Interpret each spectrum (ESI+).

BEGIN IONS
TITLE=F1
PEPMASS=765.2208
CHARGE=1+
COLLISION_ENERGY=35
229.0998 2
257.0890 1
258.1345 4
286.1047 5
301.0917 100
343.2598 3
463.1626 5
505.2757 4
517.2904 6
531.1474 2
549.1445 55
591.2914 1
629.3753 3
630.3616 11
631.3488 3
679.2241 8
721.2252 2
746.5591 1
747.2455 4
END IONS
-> Tentative composition C33H42NaO19+. Eluted at 59.0 min.
Peak assignments: m/z 301.0917 C13H17O8+

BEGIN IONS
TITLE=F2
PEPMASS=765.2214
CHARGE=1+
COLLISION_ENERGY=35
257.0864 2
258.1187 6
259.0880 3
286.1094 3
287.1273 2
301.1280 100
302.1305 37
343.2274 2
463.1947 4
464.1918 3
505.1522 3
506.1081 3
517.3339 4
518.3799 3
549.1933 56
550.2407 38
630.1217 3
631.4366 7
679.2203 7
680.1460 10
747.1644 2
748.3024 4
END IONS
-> Tentative composition C33H42NaO19+. This scan alone may not settle the call. Eluted at 59.0 min.
Peak assignments: m/z 301.1280 C14H21O7+; m/z 549.1933 C25H34NaO12+; m/z 679.2203 C30H40NaO16+ (C3H2O3 lost)

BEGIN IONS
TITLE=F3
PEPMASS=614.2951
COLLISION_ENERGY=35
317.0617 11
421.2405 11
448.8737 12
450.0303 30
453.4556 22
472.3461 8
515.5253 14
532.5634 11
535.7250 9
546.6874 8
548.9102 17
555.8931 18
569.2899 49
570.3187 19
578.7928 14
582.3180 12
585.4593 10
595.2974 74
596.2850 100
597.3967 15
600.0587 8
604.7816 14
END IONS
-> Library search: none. No confident formula. Losses from the precursor: H2O to 596.2850. Eluted at 59.6 min.

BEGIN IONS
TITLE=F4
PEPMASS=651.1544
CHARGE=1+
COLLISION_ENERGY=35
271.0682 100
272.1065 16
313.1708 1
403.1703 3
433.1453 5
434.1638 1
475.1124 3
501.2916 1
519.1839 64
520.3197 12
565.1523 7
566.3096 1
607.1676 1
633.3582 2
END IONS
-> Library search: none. Ranked ion formulas (unconfirmed): C23H32N4O16P+ 0.09. Eluted at 58.5 min.

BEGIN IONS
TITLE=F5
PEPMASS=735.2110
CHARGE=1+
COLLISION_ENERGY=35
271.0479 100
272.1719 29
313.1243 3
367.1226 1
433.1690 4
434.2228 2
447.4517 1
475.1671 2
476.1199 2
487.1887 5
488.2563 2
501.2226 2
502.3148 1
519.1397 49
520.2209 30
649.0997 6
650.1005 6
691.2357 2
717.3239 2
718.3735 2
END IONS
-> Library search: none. Ranked ion formulas (unconfirmed): C30H43N2O15S2+ 0.11. Eluted at 58.5 min.

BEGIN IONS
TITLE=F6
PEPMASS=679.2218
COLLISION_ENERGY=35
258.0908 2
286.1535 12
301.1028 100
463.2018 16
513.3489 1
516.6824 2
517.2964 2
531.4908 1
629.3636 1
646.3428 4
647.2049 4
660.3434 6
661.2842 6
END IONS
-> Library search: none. Ranked ion formulas (unconfirmed): C27H39N2O18+ 0.10. Eluted at 57.2 min.

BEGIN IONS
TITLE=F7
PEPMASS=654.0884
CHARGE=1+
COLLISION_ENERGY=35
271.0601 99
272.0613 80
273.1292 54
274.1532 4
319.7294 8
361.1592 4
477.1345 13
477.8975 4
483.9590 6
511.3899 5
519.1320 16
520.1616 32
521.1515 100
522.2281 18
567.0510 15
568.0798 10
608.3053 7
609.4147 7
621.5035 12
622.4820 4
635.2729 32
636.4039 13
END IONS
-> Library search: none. No confident formula. Eluted at 59.1 min.

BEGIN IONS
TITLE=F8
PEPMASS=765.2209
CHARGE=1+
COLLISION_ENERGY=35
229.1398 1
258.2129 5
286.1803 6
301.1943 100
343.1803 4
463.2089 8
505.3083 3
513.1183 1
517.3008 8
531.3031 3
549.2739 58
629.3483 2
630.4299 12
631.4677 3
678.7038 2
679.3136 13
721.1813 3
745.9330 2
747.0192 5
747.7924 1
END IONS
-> Tentative composition C33H42NaO19+. This scan alone may not settle the call. Eluted at 59.0 min.
Peak assignments: m/z 301.1943 C23H25+; m/z 463.2089 C26H32NaO6+

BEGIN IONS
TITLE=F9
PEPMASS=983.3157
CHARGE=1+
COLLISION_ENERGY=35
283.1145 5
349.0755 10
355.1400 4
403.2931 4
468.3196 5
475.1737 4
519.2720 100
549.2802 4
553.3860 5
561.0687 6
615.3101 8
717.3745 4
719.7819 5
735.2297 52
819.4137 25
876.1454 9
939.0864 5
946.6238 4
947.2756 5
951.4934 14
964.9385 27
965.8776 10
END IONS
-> Tentative composition C46H56NaO22+. Eluted at 59.3 min.
Peak assignments: m/z 283.1145 C12H20NaO6+; m/z 355.1400 C17H23O8+; m/z 549.2802 C31H42NaO7+

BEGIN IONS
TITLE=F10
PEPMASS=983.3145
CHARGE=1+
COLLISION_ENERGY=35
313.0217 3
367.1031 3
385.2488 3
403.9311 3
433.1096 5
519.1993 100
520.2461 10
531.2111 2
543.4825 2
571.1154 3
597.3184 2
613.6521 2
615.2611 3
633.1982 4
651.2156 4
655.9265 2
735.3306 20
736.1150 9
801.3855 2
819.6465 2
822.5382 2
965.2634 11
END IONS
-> Tentative composition C46H56NaO22+. Eluted at 59.3 min.
Peak assignments: m/z 433.1096 C19H22NaO10+

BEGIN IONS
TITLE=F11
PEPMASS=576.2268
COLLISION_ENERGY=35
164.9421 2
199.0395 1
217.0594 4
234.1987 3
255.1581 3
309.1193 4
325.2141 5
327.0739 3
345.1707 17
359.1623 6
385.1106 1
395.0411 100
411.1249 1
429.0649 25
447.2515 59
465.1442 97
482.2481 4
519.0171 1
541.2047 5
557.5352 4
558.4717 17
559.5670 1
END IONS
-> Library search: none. No confident formula. The spectrum may be mixed. Eluted at 57.0 min.

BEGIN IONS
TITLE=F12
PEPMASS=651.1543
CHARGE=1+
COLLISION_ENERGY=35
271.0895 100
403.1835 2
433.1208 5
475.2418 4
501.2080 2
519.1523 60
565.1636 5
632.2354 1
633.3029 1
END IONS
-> The ion is C29H31O17+. This scan alone may not settle the call. Much of the strong signal is not assigned to this ion. Eluted at 58.5 min.

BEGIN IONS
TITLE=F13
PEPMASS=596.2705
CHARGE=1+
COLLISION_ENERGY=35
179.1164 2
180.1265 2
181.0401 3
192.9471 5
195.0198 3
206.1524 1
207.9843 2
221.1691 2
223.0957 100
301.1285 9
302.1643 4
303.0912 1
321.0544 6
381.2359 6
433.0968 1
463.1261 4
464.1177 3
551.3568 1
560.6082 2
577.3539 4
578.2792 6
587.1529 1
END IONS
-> Tentative composition C29H42NO12+. Eluted at 57.3 min.
Peak assignments: m/z 223.0957 C12H15O4+; m/z 301.1285 C14H21O7+

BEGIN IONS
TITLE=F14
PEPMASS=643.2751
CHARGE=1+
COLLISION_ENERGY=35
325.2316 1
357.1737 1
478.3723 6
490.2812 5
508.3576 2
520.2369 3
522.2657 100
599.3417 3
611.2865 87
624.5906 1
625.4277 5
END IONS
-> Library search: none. Ranked ion formulas (unconfirmed): C35H39N4O8+ 0.09. Eluted at 58.9 min.

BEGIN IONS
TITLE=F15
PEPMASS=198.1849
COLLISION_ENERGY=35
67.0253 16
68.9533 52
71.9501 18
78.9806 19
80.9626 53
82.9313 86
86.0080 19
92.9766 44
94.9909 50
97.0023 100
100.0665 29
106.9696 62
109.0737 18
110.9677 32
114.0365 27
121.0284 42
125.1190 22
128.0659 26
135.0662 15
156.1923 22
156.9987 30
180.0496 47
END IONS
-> Tentative composition C12H24NO+. Much of the strong signal is not assigned to this ion. Eluted at 60.8 min.

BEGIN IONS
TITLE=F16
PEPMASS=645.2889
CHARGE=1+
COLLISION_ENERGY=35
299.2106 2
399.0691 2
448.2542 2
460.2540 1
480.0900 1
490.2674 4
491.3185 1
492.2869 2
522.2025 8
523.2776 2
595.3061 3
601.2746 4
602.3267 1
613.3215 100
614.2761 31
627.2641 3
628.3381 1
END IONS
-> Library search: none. No confident formula. Eluted at 60.5 min.

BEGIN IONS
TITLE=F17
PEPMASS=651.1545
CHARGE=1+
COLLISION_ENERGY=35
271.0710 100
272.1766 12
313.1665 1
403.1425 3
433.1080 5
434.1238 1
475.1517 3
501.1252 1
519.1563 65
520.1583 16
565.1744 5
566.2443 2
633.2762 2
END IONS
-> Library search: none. Ranked ion formulas (unconfirmed): C23H32N4O16P+ 0.11. Eluted at 58.0 min.

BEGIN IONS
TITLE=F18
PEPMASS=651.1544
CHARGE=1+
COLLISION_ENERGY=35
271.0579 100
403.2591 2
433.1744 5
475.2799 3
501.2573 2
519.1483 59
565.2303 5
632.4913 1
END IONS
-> The ion is C29H31O17+. This scan alone may not settle the call. Eluted at 58.4 min.

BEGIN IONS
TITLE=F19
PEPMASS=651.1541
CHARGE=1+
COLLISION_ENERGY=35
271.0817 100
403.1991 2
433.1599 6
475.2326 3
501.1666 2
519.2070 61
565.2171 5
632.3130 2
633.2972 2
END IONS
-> The ion is C29H31O17+. This scan alone may not settle the call. Eluted at 61.7 min.
Peak assignments: m/z 271.0817 C12H15O7+

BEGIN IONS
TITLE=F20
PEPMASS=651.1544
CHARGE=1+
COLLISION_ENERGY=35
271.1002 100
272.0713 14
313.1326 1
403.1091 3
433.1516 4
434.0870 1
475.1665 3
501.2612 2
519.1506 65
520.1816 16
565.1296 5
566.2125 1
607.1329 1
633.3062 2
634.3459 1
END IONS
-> The ion is C29H31O17+. This scan alone may not settle the call. Eluted at 61.9 min.

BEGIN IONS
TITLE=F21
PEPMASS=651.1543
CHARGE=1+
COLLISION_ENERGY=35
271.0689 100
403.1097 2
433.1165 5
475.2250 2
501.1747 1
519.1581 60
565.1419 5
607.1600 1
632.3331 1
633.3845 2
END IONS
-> The ion is C29H31O17+. This scan alone may not settle the call. Much of the strong signal is not assigned to this ion. Eluted at 61.8 min.

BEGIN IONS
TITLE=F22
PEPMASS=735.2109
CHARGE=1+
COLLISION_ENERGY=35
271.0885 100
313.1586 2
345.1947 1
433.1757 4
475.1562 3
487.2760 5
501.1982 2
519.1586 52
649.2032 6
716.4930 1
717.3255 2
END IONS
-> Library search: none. Ranked ion formulas (unconfirmed): C28H40N4O17P+ 0.10. Eluted at 58.5 min.

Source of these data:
Listed for the study as a whole: Petroselinum crispum, blank sample
MS platform: LTQ-FT (Thermo Fisher Scientific)
Run details: tissue: shoot; treatment: cultivation shelf grown; organism: Petroselinum crispum; cultivar: Paramount
Project: LC-MS analysis of parsley
